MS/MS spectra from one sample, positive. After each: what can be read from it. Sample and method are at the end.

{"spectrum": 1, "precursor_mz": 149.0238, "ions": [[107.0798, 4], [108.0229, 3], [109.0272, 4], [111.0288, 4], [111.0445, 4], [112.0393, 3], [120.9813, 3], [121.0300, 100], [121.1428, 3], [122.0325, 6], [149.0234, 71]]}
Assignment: Precursor loses CO to 121.0300. Ion formula C8H5O3+; adduct and structure open. A better scan would help confirm this. Retention time: 295 s.

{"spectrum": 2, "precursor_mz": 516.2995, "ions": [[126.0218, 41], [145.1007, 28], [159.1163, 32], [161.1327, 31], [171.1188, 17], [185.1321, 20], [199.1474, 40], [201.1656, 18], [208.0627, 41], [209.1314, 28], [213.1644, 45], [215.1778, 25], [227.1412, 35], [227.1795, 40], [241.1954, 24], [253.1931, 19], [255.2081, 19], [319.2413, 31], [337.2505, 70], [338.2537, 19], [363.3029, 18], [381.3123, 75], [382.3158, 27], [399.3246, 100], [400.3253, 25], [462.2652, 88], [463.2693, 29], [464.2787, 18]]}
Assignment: Ion formula C26H46NO7S+; adduct and structure open. Class: Steroids and steroid derivatives. Retention time: 289 s.

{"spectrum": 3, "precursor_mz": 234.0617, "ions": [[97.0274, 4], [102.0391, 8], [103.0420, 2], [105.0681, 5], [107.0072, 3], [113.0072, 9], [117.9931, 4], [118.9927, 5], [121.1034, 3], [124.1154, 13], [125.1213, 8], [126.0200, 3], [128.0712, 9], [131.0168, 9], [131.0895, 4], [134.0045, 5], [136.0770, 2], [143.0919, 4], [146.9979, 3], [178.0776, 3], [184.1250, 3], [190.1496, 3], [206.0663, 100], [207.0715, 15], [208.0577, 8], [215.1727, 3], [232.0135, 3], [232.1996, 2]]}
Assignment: Precursor loses CO to 206.0663. Low-mass fragments fit 128.0712 C6H10NO2+. Ranked ion formulas (unconfirmed): C9H16NO2S2+ (48% of fragment height). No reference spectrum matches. Retention time: 284 s.

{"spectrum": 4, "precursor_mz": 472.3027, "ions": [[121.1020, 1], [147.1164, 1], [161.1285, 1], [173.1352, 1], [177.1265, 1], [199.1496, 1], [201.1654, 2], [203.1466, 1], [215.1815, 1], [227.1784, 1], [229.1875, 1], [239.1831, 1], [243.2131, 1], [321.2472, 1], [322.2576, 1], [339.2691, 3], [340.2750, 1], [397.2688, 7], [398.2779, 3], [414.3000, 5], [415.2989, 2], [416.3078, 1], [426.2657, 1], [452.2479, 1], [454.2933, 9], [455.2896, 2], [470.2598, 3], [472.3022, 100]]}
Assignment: Precursor loses H2O to 454.2933, C2H5NO2 to 397.2688. [M+Na]+ of C26H43NO5; best candidate, uncertain: glycodeoxycholic acid, CC(CCC(=O)NCC(=O)O)C1CCC2C3CCC4CC(O)CCC4(C)C3CC(O)C12C. Retention time: 308 s.
Ranked candidates for C26H43NO5 [M+Na]+: glycodeoxycholic acid, CC(CCC(=O)NCC(=O)O)C1CCC2C3CCC4CC(O)CCC4(C)C3CC(O)C12C (59%); CC(CCC(=O)NCC(=O)O)C1CCC2C3C(O)CC4CCCCC4(C)C3CC(O)C12C (in silico) (3%); none of these (38%)

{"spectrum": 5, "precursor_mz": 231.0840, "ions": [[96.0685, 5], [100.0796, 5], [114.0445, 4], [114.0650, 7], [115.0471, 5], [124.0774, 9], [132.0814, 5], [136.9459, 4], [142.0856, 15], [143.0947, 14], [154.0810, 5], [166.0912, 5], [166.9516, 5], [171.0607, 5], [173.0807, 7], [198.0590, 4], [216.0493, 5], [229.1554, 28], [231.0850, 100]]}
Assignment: Low-mass fragments fit 114.0650 C4H8N3O+. No formula scored well. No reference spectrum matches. Retention time: 37 s.

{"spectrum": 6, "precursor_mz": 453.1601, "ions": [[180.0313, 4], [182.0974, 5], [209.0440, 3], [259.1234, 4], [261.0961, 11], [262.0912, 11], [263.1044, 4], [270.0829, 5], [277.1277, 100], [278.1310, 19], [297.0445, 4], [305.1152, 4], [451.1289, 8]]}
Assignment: Precursor loses C6H8O6 to 277.1277. C19H25N4O9+; most likely C19H24N4O9 as [M+H]+. No structure assigned. Class: Organooxygen compounds. Retention time: 123 s.

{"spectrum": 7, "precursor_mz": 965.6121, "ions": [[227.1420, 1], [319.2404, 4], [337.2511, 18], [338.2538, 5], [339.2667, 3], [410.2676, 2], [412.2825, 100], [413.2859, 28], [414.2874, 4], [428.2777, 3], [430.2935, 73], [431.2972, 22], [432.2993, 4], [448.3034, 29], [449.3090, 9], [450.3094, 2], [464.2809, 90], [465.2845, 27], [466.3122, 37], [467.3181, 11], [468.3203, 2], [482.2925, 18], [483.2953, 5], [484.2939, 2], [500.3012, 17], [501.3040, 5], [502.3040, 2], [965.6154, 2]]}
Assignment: C54H93O10S2+; most likely C27H46O5S as [2M+H]+. No structure assigned. Class: Steroids and steroid derivatives. This ion alone may not settle the call. Retention time: 271 s.

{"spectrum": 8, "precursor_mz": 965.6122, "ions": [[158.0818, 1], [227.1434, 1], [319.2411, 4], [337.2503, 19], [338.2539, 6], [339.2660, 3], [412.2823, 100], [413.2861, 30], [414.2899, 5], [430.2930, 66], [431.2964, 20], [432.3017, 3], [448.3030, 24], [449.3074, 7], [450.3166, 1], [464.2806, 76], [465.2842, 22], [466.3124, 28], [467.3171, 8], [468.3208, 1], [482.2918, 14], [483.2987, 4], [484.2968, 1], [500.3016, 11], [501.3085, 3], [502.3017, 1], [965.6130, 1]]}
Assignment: C54H93O10S2+; most likely C27H46O5S as [2M+H]+. No structure assigned. This ion alone may not settle the call. Retention time: 273 s.

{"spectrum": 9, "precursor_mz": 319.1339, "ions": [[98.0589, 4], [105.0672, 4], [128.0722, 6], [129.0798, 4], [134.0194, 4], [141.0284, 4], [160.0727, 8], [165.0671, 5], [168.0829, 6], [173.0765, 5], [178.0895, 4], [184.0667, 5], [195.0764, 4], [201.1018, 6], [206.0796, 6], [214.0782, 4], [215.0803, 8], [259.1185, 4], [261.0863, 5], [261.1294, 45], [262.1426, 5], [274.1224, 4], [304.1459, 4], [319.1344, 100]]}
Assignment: Precursor loses C6H10O4 to 173.0765. Low-mass fragments fit 141.0284 C5H5N2O3+. No formula scored well. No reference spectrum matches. Retention time: 56 s.

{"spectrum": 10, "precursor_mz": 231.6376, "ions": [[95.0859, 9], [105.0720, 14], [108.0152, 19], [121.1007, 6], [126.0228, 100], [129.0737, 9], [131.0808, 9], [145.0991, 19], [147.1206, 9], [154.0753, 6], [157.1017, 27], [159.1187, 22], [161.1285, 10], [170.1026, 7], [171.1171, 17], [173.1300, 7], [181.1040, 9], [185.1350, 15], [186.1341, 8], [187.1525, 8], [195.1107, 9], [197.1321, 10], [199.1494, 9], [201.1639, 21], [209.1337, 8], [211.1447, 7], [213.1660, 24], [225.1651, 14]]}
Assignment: No formula scored well. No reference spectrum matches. Retention time: 234 s.

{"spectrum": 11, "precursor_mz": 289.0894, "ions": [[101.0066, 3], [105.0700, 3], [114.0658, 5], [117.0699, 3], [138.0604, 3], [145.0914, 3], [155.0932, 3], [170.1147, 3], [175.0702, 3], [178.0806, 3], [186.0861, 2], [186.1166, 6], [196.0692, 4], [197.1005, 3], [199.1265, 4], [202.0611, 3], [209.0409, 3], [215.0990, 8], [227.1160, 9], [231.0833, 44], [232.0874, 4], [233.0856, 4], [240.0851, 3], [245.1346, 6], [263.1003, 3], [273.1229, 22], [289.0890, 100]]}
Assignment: Low-mass fragments fit 117.0699 C9H9+, 105.0700 C8H9+. No formula scored well. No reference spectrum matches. Retention time: 75 s.

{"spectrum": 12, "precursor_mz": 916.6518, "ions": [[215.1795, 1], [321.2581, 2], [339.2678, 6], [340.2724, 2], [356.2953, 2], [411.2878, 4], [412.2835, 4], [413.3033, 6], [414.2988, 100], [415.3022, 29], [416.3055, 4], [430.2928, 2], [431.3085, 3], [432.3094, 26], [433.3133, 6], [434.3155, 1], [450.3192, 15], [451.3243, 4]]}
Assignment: Ion formula probably C52H90N3O10+. This ion alone may not settle the call. Retention time: 309 s.

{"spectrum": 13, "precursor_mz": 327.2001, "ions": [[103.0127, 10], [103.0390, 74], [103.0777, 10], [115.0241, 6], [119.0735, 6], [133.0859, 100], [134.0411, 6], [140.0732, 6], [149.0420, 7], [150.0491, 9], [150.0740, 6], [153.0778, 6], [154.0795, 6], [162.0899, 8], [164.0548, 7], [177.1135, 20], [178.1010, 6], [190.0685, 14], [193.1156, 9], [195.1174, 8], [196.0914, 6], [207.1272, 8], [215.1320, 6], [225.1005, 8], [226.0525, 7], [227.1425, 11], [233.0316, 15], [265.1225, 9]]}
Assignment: [M+H]+ of C14H30O8; best candidate, uncertain: heptaethylene glycol, OCCOCCOCCOCCOCCOCCOCCO. Retention time: 146 s.
Ranked candidates for C14H30O8 [M+H]+: heptaethylene glycol, OCCOCCOCCOCCOCCOCCOCCO (58%); none of these (42%)

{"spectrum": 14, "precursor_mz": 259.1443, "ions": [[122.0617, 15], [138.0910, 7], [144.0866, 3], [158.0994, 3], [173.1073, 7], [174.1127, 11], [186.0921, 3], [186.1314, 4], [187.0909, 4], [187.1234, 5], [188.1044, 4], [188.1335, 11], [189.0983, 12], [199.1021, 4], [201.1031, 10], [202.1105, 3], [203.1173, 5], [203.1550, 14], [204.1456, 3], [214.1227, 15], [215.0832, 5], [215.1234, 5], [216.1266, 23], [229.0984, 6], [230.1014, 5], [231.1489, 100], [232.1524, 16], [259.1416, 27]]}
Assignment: Precursor loses CO to 231.1489, CH3NO to 214.1227. Ion formula probably C15H19N2O2+. Retention time: 239 s.

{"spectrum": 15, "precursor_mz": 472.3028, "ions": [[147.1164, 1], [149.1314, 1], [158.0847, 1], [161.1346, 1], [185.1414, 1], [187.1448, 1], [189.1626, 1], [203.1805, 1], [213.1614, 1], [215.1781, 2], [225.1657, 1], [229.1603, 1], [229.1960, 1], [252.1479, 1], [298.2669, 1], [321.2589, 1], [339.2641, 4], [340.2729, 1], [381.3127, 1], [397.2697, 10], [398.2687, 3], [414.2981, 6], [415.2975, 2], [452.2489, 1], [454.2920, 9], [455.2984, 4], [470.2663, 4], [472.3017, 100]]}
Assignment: Precursor loses H2O to 454.2920, C2H5NO2 to 397.2697. [M+Na]+ of C26H43NO5; best candidate, uncertain: glycodeoxycholic acid, CC(CCC(=O)NCC(=O)O)C1CCC2C3CCC4CC(O)CCC4(C)C3CC(O)C12C. Class: Steroids and steroid derivatives. Retention time: 306 s.
Ranked candidates for C26H43NO5 [M+Na]+: glycodeoxycholic acid, CC(CCC(=O)NCC(=O)O)C1CCC2C3CCC4CC(O)CCC4(C)C3CC(O)C12C (61%); CC(CCC(=O)NCC(=O)O)C1CCC2C3C(O)CC4CCCCC4(C)C3CC(O)C12C (in silico) (3%); none of these (36%)

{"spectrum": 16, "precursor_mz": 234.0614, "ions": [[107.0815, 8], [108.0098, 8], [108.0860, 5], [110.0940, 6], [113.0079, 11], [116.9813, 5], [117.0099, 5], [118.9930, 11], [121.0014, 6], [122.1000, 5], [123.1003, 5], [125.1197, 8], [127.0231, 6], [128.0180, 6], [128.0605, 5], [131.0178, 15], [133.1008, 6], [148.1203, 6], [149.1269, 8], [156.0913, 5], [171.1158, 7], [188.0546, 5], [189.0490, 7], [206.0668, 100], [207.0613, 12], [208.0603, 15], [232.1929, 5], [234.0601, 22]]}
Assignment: Precursor loses CO to 206.0668. Ion formula probably C9H8N5O3+. Retention time: 282 s.

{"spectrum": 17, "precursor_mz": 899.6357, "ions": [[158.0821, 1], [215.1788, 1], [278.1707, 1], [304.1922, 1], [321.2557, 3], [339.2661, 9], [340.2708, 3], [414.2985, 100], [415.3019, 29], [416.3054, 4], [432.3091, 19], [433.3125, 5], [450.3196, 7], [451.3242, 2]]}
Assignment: Ion formula C52H87N2O10+; adduct and structure open. A better scan would help confirm this. Retention time: 286 s.
Ranked candidates for C26H43NO5 [2M+H]+: Glycoursodeoxycholic acid, CC(CCC(=O)NCC(=O)O)C1CCC2C3C(O)CC4CC(O)CCC4(C)C3CCC12C (30%); glycodeoxycholic acid, CC(CCC(=O)NCC(=O)O)C1CCC2C3CCC4CC(O)CCC4(C)C3CC(O)C12C (5%); Glycohyodeoxycholic acid, CC(CCC(=O)NCC(=O)O)C1CCC2C3CC(O)C4CC(O)CCC4(C)C3CCC12C (5%); none of these (60%)

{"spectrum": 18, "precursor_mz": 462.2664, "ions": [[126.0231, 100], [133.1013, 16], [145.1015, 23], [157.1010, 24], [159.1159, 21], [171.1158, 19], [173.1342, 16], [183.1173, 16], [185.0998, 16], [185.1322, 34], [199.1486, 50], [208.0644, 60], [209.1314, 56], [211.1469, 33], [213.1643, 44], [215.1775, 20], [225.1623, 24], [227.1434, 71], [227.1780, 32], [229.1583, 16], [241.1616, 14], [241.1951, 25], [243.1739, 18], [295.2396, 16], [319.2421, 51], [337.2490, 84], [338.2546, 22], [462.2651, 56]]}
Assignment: Ion formula probably C26H40NO4S+. Retention time: 227 s.

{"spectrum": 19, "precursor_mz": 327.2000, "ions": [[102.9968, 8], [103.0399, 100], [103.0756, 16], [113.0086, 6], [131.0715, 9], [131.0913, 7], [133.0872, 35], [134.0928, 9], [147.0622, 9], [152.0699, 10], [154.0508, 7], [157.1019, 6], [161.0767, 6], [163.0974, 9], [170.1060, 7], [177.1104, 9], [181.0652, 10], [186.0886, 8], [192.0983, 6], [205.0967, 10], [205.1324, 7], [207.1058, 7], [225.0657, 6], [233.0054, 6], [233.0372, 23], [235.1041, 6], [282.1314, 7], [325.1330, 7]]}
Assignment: [M+H]+ of C14H30O8; best candidate, uncertain: heptaethylene glycol, OCCOCCOCCOCCOCCOCCOCCO. Retention time: 145 s.
Ranked candidates for C14H30O8 [M+H]+: heptaethylene glycol, OCCOCCOCCOCCOCCOCCOCCO (58%); CCOC(O)COCCOCCOCCOCCOCCO (4%); none of these (38%)

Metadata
Source given for the study: animalia
MS platform: maXis
Preparation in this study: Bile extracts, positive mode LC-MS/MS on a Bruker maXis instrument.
Material: bile
Method: positive mode LC-MS/MS, maXis
Project: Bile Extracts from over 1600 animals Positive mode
